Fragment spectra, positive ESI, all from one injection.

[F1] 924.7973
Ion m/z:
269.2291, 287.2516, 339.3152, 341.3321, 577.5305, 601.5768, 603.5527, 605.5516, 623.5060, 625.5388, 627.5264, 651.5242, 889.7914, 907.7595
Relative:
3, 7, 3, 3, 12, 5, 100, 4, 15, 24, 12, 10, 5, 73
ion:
-, -, -, -, -, C37H77O5+, C36H75O6+, -, -, C38H73O6+, -, -, -, -
Assignment: Tentative composition C59H106NO6+. Retention 27.6 min.

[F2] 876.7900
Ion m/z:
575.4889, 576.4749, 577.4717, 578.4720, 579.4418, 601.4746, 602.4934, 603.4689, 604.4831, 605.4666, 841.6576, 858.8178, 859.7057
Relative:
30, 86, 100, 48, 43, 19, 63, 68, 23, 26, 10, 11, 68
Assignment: Tentative composition C55H104NO6+. What was isolated is the M+2 isotope of that ion. Retention 27.6 min.

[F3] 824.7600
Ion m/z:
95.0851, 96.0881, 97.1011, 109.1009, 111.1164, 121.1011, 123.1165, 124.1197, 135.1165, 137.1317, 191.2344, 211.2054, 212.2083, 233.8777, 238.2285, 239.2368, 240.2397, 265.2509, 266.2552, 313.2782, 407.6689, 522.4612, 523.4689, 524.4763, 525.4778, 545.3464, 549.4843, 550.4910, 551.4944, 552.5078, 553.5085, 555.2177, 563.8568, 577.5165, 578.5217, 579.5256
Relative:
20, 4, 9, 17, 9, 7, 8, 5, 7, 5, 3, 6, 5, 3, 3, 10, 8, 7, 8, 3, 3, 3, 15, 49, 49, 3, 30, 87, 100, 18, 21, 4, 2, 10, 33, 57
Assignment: Tentative composition C51H100NO6+. What was isolated is the M+2 isotope of that ion. Retention 27.6 min.

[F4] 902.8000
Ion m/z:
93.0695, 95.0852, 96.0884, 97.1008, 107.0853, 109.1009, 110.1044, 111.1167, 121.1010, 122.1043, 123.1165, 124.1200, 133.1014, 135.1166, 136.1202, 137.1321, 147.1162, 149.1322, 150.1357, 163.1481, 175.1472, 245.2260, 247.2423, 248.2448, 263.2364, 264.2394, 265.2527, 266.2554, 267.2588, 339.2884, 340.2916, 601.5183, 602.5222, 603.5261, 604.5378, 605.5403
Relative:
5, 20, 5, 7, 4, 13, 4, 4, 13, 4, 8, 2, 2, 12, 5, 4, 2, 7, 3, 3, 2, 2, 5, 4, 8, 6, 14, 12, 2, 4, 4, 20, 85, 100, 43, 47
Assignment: By mass alone: 149.1322 C11H17+, 135.1166 C10H15+, 123.1165 C9H15+, 121.1010 C9H13+, 109.1009 C8H13+, 97.1008 C7H13+, 95.0852 C7H11+, 93.0695 C7H9+. No confident formula. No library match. Retention 27.6 min.

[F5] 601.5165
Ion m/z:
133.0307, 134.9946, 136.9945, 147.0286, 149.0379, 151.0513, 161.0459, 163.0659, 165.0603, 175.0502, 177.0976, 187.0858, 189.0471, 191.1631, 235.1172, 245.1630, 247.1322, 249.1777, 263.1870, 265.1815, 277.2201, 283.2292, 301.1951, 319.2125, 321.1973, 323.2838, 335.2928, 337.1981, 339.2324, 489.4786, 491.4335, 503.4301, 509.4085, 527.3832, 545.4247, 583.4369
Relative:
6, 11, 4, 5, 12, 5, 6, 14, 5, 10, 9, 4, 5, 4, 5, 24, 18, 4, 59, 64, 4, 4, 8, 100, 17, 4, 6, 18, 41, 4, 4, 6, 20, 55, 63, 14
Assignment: Tentative composition C39H69O4+. This scan alone may not settle the call. Some main peaks are unassigned, so the spectrum may be mixed. Retention 27.7 min.

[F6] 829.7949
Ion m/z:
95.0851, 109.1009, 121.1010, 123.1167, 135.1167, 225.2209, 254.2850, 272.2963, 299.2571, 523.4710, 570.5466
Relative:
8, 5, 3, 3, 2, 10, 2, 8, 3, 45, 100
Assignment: By mass alone: 109.1009 C8H13+, 95.0851 C7H11+. No confident formula. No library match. Retention 27.7 min.

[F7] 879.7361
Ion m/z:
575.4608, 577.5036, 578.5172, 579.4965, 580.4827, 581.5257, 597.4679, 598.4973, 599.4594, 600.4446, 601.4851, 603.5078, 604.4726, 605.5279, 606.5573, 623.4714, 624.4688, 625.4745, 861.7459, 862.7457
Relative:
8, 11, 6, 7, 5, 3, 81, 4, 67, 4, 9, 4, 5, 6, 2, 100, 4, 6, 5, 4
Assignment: Composition C55H100NaO6+; not identified further. This scan alone may not settle the call. Retention 27.7 min.

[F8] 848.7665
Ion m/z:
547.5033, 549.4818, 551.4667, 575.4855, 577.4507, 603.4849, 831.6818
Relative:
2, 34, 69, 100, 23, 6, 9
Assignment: Composition C53H102NO6+; not identified further. This scan alone may not settle the call. Retention 27.7 min.

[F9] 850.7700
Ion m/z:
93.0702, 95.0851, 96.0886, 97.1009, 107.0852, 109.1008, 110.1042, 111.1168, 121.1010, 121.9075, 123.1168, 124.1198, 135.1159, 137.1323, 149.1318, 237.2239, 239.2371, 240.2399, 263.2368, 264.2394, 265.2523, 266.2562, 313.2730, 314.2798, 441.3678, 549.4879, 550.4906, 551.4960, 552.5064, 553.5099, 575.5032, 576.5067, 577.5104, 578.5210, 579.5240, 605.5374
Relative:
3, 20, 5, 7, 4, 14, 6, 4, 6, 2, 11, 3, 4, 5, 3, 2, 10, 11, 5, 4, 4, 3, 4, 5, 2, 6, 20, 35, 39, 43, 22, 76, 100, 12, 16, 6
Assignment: Composition C53H102NO6+; not identified further. What was isolated is the M+2 isotope of that ion. Retention 27.7 min.

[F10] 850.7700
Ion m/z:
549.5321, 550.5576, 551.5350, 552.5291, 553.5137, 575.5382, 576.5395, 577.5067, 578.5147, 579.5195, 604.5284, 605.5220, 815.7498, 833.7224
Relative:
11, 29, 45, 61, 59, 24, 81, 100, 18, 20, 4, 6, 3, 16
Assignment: Tentative composition C53H102NO6+. What was isolated is the M+2 isotope of that ion. Retention 27.7 min.

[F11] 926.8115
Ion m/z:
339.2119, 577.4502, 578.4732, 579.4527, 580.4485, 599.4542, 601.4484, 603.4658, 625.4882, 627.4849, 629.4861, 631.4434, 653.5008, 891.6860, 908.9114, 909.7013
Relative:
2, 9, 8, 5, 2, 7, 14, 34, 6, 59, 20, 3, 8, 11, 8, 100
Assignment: Tentative composition C59H108NO6+. This scan alone may not settle the call. Some main peaks are unassigned, so the spectrum may be mixed. Retention 27.8 min.

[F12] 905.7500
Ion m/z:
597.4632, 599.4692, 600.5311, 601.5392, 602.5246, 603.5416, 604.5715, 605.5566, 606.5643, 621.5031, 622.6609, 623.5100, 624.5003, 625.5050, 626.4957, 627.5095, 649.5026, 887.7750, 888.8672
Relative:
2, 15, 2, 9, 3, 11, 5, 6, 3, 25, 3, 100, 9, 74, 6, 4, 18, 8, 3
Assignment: Tentative composition C57H102NaO6+. This scan alone may not settle the call. Retention 27.8 min.

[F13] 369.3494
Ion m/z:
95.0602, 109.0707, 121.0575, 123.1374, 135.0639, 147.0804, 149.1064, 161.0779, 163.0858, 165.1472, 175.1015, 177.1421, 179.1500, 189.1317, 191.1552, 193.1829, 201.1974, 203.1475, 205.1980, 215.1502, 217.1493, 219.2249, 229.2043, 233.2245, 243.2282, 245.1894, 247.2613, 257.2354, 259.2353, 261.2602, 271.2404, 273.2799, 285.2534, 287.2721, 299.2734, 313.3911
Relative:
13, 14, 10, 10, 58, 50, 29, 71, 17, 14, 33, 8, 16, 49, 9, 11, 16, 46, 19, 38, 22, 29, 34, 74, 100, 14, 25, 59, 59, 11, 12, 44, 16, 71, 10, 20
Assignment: Tentative composition C27H45+. This scan alone may not settle the call. Some main peaks are unassigned, so the spectrum may be mixed. Retention 27.8 min.

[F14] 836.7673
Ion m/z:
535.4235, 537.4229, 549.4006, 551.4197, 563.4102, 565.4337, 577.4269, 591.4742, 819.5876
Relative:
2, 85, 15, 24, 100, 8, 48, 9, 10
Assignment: Composition C52H102NO6+; not identified further. This scan alone may not settle the call. Some main peaks are unassigned, so the spectrum may be mixed. Retention 27.8 min.

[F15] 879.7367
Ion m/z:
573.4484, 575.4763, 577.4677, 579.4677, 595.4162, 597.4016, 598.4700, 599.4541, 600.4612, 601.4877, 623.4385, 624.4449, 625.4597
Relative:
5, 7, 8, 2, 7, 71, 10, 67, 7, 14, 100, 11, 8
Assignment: Composition C55H100NaO6+; not identified further. Another ion of the same compound would help confirm this. Some main peaks are unassigned, so the spectrum may be mixed. Retention 27.8 min.

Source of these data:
Instrument: LTQ Velos ETD
Run type: pooled QC
Method: LC-MS/MS lipidomics, positive mode
Dataset: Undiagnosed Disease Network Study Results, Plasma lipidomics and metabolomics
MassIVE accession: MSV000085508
